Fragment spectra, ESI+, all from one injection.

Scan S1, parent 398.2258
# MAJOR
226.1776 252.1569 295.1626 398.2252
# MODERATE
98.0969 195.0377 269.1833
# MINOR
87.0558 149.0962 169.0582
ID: Precursor loses C5H7NO3 to 269.1833. Fragments with one fitting formula: 98.0969 C6H12N+, 87.0558 C3H7N2O+. No formula scored well. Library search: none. Elutes at 561 s.

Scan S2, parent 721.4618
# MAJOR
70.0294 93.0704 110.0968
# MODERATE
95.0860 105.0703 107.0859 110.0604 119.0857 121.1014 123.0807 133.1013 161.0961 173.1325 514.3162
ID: Fragments with one fitting formula: 173.1325 C13H17+, 161.0961 C11H13O+, 133.1013 C10H13+, 123.0807 C8H11O+, 121.1014 C9H13+, 119.0857 C9H11+, 110.0968 C7H12N+, 110.0604 C6H8NO+, 107.0859 C8H11+, 105.0703 C8H9+, 95.0860 C7H11+, 93.0704 C7H9+. No formula scored well. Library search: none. Elutes at 562 s.

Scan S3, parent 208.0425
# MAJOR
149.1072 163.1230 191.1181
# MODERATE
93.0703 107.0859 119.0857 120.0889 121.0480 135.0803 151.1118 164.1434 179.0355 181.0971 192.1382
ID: Best ion formula, uncertain: C10H10NO2S+. A better scan would help confirm this. Much of the strong signal is not assigned to this ion. Elutes at 562 s.

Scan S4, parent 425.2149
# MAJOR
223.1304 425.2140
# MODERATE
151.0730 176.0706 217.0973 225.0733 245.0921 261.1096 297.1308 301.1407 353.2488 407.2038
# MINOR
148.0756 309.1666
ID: Best ion formula, uncertain: C20H34NaO8+. Another ion of the same compound would help confirm this. Elutes at 564 s.
Fragment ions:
151.0730 C7H12NaO2+
223.1304 C11H20NaO3+
225.0733 C9H14NaO5+
261.1096 C13H18NaO4+
297.1308 C13H22NaO6+
407.2038 C20H32NaO7+
425.2140 precursor

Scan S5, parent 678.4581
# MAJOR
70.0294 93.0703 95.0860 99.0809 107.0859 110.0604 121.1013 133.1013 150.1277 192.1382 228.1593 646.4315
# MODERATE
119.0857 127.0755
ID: Best ion formula, uncertain: C38H64NO9+. Elutes at 565 s.
Fragment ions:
70.0294 C3H4NO+
93.0703 C7H9+
95.0860 C7H11+
99.0809 C6H11O+
107.0859 C8H11+
110.0604 C6H8NO+
119.0857 C9H11+
121.1013 C9H13+
127.0755 C7H11O2+
133.1013 C10H13+
150.1277 C10H16N+
192.1382 C12H18NO+
228.1593 C12H22NO3+
646.4315 C37H60NO8+

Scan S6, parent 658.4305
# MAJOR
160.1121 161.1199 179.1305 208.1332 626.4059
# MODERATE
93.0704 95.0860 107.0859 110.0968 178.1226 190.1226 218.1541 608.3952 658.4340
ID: Precursor loses CH4O to 626.4059. Tentative formulas, best first: C38H60NO8+ 0.59. If right, neutral C38H59NO8, [M+H]+. If C38H60NO8+: main product ions: 626.4059 C37H56NO7+, 608.3952 C37H54NO6+, 218.1541 C14H20NO+, 208.1332 C12H18NO2+, 190.1226 C12H16NO+, 178.1226 C11H16NO+, 160.1121 C11H14N+, 110.0968 C7H12N+, 107.0859 C8H11+, 95.0860 C7H11+, 93.0704 C7H9+. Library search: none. Elutes at 566 s.

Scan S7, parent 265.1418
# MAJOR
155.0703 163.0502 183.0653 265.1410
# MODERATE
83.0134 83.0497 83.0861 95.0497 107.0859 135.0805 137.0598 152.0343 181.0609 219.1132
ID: Best ion formula, uncertain: C13H22NaO4+. Another ion of the same compound would help confirm this. Elutes at 566 s.

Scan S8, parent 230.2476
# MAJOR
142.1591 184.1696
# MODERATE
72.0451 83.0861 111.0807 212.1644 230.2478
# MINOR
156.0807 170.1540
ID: C14H32NO+; most likely C14H31NO as [M+H]+. No structure assigned. Much of the strong signal is not assigned to this ion. Elutes at 567 s.

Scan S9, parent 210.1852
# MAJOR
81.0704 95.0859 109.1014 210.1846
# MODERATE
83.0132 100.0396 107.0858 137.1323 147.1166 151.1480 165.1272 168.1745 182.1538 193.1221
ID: C13H24NO+; most likely C13H23NO as [M+H]+. No structure assigned. Elutes at 568 s.
Chance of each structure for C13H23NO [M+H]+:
0.47 N-[(2E,4E)-undeca-2,4-dienyl]acetamide, CCCCCCC=CC=CCNC(C)=O
0.53 other
Fragment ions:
81.0704 C6H9+
95.0859 C7H11+
107.0858 C8H11+
109.1014 C8H13+
137.1323 C10H17+
147.1166 C11H15+
151.1480 C11H19+
165.1272 C11H17O+
168.1745 C11H22N+
182.1538 C11H20NO+
210.1846 precursor

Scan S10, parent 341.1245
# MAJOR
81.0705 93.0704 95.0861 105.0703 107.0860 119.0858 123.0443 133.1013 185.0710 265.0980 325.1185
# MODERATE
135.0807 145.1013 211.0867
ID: Fragments with one fitting formula: 145.1013 C11H13+, 135.0807 C9H11O+, 133.1013 C10H13+, 123.0443 C7H7O2+, 119.0858 C9H11+, 107.0860 C8H11+, 105.0703 C8H9+, 95.0861 C7H11+, 93.0704 C7H9+, 81.0705 C6H9+. No formula scored well. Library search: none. Elutes at 569 s.

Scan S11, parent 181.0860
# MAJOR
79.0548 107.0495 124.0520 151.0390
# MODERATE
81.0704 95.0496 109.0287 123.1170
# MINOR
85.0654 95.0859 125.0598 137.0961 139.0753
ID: C10H13O3+; most likely C10H12O3 as [M+H]+. No structure assigned. Elutes at 569 s.
Fragment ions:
79.0548 C6H7+
81.0704 C6H9+
95.0496 C6H7O+
107.0495 C7H7O+
109.0287 C6H5O2+
124.0520 C7H8O2+•
151.0390 C8H7O3+

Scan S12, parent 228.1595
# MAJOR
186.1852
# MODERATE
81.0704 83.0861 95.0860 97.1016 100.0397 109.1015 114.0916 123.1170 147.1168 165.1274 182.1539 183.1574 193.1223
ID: The ion is C12H22NO3+. Elutes at 569 s.
Chance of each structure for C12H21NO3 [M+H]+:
0.13 CCCCCC=CCCCNC(=O)C(=O)O (in silico)
0.87 other
Fragment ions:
81.0704 C6H9+
83.0861 C6H11+
95.0860 C7H11+
97.1016 C7H13+
100.0397 C4H6NO2+
109.1015 C8H13+
114.0916 C6H12NO+
123.1170 C9H15+
147.1168 C11H15+
165.1274 C11H17O+
182.1539 C11H20NO+
193.1223 C12H17O2+

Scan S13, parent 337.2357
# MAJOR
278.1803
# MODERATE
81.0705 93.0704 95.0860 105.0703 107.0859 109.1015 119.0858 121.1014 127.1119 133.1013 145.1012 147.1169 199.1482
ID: Best ion formula, uncertain: C20H33O4+. Elutes at 570 s.
Fragment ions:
81.0705 C6H9+
93.0704 C7H9+
95.0860 C7H11+
105.0703 C8H9+
107.0859 C8H11+
109.1015 C8H13+
119.0858 C9H11+
121.1014 C9H13+
127.1119 C8H15O+
133.1013 C10H13+
145.1012 C11H13+
147.1169 C11H15+

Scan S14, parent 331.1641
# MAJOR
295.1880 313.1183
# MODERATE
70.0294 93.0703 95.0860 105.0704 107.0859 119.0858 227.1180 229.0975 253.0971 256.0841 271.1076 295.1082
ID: Precursor loses HCl to 295.1880. Fragments with one fitting formula: 119.0858 C9H11+, 107.0859 C8H11+, 105.0704 C8H9+, 95.0860 C7H11+, 93.0703 C7H9+. No formula scored well. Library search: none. Elutes at 571 s.

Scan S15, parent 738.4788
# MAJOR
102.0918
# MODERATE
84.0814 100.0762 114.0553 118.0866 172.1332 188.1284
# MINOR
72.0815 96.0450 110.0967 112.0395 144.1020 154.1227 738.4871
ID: Tentative formulas, best first: C40H68NO11+ 0.76. If C40H68NO11+: fragments: 188.1284 C9H18NO3+, 172.1332 C9H18NO2+, 118.0866 C5H12NO2+, 114.0553 C5H8NO2+, 102.0918 C5H12NO+, 100.0762 C5H10NO+, 84.0814 C5H10N+. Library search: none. Elutes at 572 s.

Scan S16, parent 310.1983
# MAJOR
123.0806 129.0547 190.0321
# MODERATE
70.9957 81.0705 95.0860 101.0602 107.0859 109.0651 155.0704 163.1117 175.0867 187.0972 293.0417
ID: Fragments with one fitting formula: 129.0547 C6H9O3+, 109.0651 C7H9O+, 107.0859 C8H11+, 101.0602 C5H9O2+, 95.0860 C7H11+, 81.0705 C6H9+. No formula scored well. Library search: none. Elutes at 572 s.

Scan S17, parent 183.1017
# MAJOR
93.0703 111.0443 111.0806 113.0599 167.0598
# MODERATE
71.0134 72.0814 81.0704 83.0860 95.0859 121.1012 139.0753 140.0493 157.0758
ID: The ion is C10H15O3+. Elutes at 573 s.
Fragment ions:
71.0134 C3H3O2+
81.0704 C6H9+
83.0860 C6H11+
93.0703 C7H9+
95.0859 C7H11+
111.0443 C6H7O2+
111.0806 C7H11O+
113.0599 C6H9O2+
121.1012 C9H13+
139.0753 C8H11O2+

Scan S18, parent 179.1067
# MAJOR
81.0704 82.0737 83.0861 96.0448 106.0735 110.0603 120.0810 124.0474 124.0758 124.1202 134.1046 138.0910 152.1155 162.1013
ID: Fragments with one fitting formula: 124.0758 C7H10NO+, 120.0810 C8H10N+, 110.0603 C6H8NO+, 83.0861 C6H11+, 81.0704 C6H9+. Often a marker: 120.0810 (phenylalanine immonium); isomers are possible. No formula scored well. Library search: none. Elutes at 574 s.

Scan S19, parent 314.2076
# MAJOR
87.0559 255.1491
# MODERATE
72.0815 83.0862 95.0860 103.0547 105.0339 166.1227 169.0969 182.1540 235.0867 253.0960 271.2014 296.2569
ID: Best ion formula, uncertain: C15H28N3O4+. Elutes at 574 s.
Fragment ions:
72.0815 C4H10N+
83.0862 C6H11+
87.0559 C3H7N2O+
95.0860 C7H11+
103.0547 C8H7+
105.0339 C7H5O+
166.1227 C10H16NO+
169.0969 C8H13N2O2+
182.1540 C11H20NO+
271.2014 C14H27N2O3+

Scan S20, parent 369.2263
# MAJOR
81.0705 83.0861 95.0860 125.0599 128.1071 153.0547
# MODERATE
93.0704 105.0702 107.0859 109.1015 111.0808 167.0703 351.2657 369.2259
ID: Fragments with one fitting formula: 153.0547 C8H9O3+, 128.1071 C7H14NO+, 125.0599 C7H9O2+, 111.0808 C7H11O+, 109.1015 C8H13+, 107.0859 C8H11+, 105.0702 C8H9+, 95.0860 C7H11+, 93.0704 C7H9+, 83.0861 C6H11+, 81.0705 C6H9+. No formula scored well. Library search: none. Elutes at 575 s.

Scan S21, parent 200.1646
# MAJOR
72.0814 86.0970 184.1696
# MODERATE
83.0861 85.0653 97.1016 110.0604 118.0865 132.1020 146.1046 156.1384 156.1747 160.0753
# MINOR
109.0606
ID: C11H22NO2+; most likely C11H21NO2 as [M+H]+. No structure assigned. Elutes at 575 s.
Fragment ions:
72.0814 C4H10N+
83.0861 C6H11+
85.0653 C5H9O+
86.0970 C5H12N+
97.1016 C7H13+
110.0604 C6H8NO+
118.0865 C5H12NO2+
132.1020 C6H14NO2+
156.1384 C9H18NO+
156.1747 C10H22N+

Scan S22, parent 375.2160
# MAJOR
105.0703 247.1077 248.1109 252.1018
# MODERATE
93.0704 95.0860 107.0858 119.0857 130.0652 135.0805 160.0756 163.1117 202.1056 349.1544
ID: Best ion formula, uncertain: C22H31O5+. Much of the strong signal is not assigned to this ion. Elutes at 576 s.

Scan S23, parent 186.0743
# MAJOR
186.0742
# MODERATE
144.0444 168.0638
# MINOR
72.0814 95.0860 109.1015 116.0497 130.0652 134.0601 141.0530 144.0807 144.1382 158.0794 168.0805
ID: Precursor loses H2O to 168.0638, CO to 158.0794, CH3NO to 141.0530. No formula scored well. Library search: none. Elutes at 577 s.

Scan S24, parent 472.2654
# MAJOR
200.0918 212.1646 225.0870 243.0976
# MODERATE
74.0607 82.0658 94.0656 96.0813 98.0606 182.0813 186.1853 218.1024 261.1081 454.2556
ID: Best ion formula, uncertain: C22H38N3O8+. Elutes at 580 s.
Fragment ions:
74.0607 C3H8NO+
82.0658 C5H8N+
94.0656 C6H8N+
96.0813 C6H10N+
98.0606 C5H8NO+
182.0813 C9H12NO3+
186.1853 C11H24NO+
200.0918 C9H14NO4+
212.1646 C12H22NO2+
218.1024 C9H16NO5+
225.0870 C10H13N2O4+
243.0976 C10H15N2O5+
261.1081 C10H17N2O6+
454.2556 C22H36N3O7+

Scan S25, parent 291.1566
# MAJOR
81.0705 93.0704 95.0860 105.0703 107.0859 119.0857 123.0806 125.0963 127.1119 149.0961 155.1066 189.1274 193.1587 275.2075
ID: C15H24NaO4+; most likely C15H24O4 as [M+Na]+. No structure assigned. A better scan would help confirm this. Elutes at 580 s.
Fragment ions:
81.0705 C6H9+
93.0704 C7H9+
95.0860 C7H11+
105.0703 C8H9+
107.0859 C8H11+
119.0857 C9H11+
123.0806 C8H11O+
125.0963 C8H13O+
127.1119 C8H15O+
149.0961 C10H13O+
155.1066 C9H15O2+
189.1274 C13H17O+
193.1587 C13H21O+

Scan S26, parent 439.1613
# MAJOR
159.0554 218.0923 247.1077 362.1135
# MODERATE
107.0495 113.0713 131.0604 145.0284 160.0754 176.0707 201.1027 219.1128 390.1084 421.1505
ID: [M+H]+ of C22H22N4O6; a weak lead is O-thaxtomin A, CN1C(=O)C(O)(Cc2ccccc2O)N(C)C(=O)C1Cc1c[nH]c2cccc([N+](=O)[O-])c12 or something close to it. Class: Carboxylic acids and derivatives. Elutes at 581 s.
Fragment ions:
107.0495 C7H7O+
113.0713 C5H9N2O+
131.0604 C8H7N2+
145.0284 C9H5O2+
159.0554 C9H7N2O+
160.0754 C10H10NO+
176.0707 C10H10NO2+
201.1027 C12H13N2O+
218.0923 C11H12N3O2+
219.1128 C12H15N2O2+
247.1077 C13H15N2O3+
362.1135 C20H16N3O4+
390.1084 C21H16N3O5+
421.1505 C22H21N4O5+

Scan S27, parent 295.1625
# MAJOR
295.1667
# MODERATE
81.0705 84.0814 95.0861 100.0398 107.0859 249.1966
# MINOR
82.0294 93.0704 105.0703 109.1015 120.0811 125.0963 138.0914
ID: Fragments with one fitting formula: 138.0914 C8H12NO+, 125.0963 C8H13O+, 109.1015 C8H13+, 107.0859 C8H11+, 100.0398 C4H6NO2+, 95.0861 C7H11+, 93.0704 C7H9+, 84.0814 C5H10N+. Often a marker: 84.0814 (lysine or pipecolate immonium); isomers are possible. No formula scored well. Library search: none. Elutes at 582 s.

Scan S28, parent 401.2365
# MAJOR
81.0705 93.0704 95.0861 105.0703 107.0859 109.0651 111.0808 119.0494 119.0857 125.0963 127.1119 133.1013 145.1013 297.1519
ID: Fragments with one fitting formula: 145.1013 C11H13+, 133.1013 C10H13+, 127.1119 C8H15O+, 125.0963 C8H13O+, 119.0857 C9H11+, 111.0808 C7H11O+, 109.0651 C7H9O+, 107.0859 C8H11+, 105.0703 C8H9+, 95.0861 C7H11+, 93.0704 C7H9+, 81.0705 C6H9+. Tentative formulas, best first: C22H33N4OS+ 0.11. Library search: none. Elutes at 583 s.

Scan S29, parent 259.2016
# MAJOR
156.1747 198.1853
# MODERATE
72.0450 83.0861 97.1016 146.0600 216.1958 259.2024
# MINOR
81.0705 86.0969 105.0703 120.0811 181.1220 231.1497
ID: C13H27N2O3+; most likely C13H26N2O3 as [M+H]+. No structure assigned. Elutes at 584 s.
Fragment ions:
72.0450 C3H6NO+
83.0861 C6H11+
97.1016 C7H13+
156.1747 C10H22N+
198.1853 C12H24NO+
216.1958 C12H26NO2+
259.2024 precursor

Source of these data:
Species: Streptomyces scabies
Mass spectrometer: Q Exactive
Extract: methanol
Genotype: knockout
Medium: YMS
Title: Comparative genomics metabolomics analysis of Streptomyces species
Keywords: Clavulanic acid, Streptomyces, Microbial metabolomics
